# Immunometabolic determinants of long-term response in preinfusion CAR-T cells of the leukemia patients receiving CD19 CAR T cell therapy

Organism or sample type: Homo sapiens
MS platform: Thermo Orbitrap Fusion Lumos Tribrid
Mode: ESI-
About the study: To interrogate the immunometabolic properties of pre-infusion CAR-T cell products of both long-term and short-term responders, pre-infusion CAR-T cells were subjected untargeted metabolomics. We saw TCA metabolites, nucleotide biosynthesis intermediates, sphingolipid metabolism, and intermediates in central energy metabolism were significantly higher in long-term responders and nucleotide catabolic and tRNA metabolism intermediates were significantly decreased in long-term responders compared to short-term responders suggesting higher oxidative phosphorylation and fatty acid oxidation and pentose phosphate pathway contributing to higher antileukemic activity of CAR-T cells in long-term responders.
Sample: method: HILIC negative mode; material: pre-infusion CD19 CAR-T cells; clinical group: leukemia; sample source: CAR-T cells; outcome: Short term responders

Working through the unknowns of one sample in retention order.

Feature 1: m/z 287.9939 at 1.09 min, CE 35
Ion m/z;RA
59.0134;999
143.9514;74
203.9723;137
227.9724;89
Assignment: Tentative formulas, best first: C8H6N3O7S- (96% of fragment height). Small ions: 59.0134 C2H3O2-.

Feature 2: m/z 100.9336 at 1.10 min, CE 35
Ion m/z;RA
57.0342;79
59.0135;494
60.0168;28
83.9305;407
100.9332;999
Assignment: No annotation.

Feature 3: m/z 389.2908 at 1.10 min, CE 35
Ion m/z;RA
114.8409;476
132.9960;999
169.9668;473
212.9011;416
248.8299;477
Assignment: Ion formula probably C21H41O6-. This scan alone may not settle the call. Much of the strong signal is not assigned to this ion.

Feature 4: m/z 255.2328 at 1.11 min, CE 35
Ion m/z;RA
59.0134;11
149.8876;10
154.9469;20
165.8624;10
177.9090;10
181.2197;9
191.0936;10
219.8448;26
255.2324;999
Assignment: Ion formula probably C16H31O2-.

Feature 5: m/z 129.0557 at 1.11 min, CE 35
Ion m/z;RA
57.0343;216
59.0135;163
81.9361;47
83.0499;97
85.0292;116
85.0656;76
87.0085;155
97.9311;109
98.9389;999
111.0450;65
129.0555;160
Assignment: Ion formula C6H9O3-; adduct and structure open. Much of the strong signal is not assigned to this ion.

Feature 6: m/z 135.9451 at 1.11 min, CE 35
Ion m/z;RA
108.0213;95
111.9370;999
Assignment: Reads as inorganic or metal-containing ion. This scan alone may not settle the call.

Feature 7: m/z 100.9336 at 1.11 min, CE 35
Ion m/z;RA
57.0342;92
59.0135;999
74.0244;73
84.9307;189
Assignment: Unassigned.

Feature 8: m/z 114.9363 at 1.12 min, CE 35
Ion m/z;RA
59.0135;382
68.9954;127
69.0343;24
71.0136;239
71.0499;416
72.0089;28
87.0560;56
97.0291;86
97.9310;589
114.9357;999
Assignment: Unknown. The spectrum may be mixed.
